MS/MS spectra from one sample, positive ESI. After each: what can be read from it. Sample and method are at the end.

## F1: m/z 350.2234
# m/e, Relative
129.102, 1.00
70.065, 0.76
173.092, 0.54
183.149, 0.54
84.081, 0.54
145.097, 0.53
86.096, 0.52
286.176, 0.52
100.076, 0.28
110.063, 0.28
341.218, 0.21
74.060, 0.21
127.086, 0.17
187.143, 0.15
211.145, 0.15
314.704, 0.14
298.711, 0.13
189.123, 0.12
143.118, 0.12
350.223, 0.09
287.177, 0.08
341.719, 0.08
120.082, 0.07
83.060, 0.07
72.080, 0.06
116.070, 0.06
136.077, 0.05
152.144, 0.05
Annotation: Fragments with one fitting formula: 173.092 C7H13N2O3+, 152.144 C10H18N+, 145.097 C6H13N2O2+, 143.118 C7H15N2O+, 129.102 C6H13N2O+, 116.070 C5H10NO2+, 100.076 C5H10NO+, 86.096 C5H12N+, 84.081 C5H10N+, 83.060 C4H7N2+, 74.060 C3H8NO+, 72.080 C4H10N+, 70.065 C4H8N+. Often a marker: 86.096 (leucine or isoleucine immonium), 84.081 (lysine or pipecolate immonium), 70.065 (proline immonium); isomers are possible. Observed at 172 s.

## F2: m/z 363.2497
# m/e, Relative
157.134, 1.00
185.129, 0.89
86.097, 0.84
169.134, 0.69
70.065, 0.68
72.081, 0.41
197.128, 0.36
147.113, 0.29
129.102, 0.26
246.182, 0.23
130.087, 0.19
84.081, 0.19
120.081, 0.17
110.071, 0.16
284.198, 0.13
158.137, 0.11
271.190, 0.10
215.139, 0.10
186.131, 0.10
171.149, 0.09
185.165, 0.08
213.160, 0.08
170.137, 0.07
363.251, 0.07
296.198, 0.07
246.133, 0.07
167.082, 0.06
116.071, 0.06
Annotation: Candidate ion formulas, none certain: C17H35N2O6+ 0.15. Fragments with one fitting formula: 171.149 C9H19N2O+, 169.134 C9H17N2O+, 157.134 C8H17N2O+, 147.113 C6H15N2O2+, 130.087 C6H12NO2+, 129.102 C6H13N2O+, 116.071 C5H10NO2+, 110.071 C5H8N3+, 86.097 C5H12N+, 84.081 C5H10N+, 72.081 C4H10N+, 70.065 C4H8N+. Often a marker: 110.071 (histidine immonium), 86.097 (leucine or isoleucine immonium), 84.081 (lysine or pipecolate immonium); isomers are possible. Observed at 210 s.

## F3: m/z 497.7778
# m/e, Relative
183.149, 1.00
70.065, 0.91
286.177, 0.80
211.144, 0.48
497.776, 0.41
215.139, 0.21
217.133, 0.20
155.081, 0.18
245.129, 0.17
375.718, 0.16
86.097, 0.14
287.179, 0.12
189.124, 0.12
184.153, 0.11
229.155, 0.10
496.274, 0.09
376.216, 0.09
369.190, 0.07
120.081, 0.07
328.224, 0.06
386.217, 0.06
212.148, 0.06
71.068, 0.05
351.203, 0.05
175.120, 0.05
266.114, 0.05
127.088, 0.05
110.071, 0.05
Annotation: Fragments with one fitting formula: 155.081 C7H11N2O2+, 86.097 C5H12N+, 70.065 C4H8N+. Often a marker: 70.065 (proline immonium); isomers are possible. Observed at 233 s.

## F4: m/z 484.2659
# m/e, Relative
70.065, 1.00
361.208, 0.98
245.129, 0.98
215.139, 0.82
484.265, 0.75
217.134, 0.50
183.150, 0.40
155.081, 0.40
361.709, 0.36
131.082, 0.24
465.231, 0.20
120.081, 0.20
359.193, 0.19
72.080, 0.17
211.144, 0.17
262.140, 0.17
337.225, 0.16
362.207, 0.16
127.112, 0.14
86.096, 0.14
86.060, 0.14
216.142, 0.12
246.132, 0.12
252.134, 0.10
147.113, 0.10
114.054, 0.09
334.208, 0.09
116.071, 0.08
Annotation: Fragments with one fitting formula: 155.081 C7H11N2O2+, 131.082 C5H11N2O2+, 127.112 C8H15O+, 116.071 C5H10NO2+, 114.054 C5H8NO2+, 86.096 C5H12N+, 86.060 C4H8NO+, 70.065 C4H8N+. Often a marker: 70.065 (proline immonium); isomers are possible. Observed at 239 s.

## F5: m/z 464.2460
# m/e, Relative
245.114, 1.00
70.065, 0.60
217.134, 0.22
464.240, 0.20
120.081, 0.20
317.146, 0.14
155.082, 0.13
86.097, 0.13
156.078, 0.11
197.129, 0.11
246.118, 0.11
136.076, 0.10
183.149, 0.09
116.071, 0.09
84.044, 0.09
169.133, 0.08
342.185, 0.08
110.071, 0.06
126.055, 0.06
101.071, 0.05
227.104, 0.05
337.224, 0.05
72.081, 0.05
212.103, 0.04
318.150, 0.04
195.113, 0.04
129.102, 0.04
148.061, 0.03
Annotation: Fragments with one fitting formula: 169.133 C9H17N2O+, 155.082 C7H11N2O2+, 136.076 C8H10NO+, 126.055 C6H8NO2+, 116.071 C5H10NO2+, 110.071 C5H8N3+, 101.071 C4H9N2O+, 86.097 C5H12N+, 84.044 C4H6NO+, 70.065 C4H8N+. Often a marker: 70.065 (proline immonium); isomers are possible. Observed at 259 s.

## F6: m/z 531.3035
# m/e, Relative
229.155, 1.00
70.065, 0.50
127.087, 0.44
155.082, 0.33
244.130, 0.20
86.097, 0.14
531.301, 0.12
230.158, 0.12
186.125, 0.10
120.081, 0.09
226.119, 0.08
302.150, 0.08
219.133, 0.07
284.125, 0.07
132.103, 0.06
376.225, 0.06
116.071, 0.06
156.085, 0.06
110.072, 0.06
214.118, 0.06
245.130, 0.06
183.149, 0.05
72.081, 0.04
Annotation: Fragments with one fitting formula: 155.082 C7H11N2O2+, 127.087 C6H11N2O+, 116.071 C5H10NO2+, 110.072 C5H8N3+, 86.097 C5H12N+, 70.065 C4H8N+. Often a marker: 70.065 (proline immonium); isomers are possible. Observed at 322 s.

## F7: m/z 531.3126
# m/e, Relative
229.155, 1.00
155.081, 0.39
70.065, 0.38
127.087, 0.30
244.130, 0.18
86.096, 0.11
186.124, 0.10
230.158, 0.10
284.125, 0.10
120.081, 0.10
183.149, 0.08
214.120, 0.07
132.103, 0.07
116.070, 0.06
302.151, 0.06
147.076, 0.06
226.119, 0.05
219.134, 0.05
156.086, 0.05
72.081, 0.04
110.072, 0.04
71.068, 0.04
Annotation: Fragments with one fitting formula: 155.081 C7H11N2O2+, 127.087 C6H11N2O+, 116.070 C5H10NO2+, 86.096 C5H12N+, 70.065 C4H8N+. Often a marker: 70.065 (proline immonium); isomers are possible. Observed at 324 s.

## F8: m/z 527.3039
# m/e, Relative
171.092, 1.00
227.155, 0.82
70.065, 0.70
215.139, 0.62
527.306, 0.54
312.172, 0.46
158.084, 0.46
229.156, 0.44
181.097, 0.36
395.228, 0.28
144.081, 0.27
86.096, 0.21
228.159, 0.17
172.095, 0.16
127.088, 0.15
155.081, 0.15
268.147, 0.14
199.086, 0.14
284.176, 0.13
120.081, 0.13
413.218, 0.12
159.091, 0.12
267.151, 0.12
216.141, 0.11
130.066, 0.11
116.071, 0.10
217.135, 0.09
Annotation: Fragments with one fitting formula: 171.092 C11H11N2+, 159.091 C10H11N2+, 155.081 C7H11N2O2+, 144.081 C10H10N+, 130.066 C9H8N+, 116.071 C5H10NO2+, 86.096 C5H12N+, 70.065 C4H8N+. Often a marker: 86.096 (leucine or isoleucine immonium), 70.065 (proline immonium); isomers are possible. Observed at 347 s.

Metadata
Organism or sample type: Burkholderia
Mass spectrometer: impact
Extract: solid-phase extraction
Medium: LB
Time: 48 h
Strain: Burkholderia cenocepacia K56-2
Dataset: Burkholderia trimethoprim LB
Accession: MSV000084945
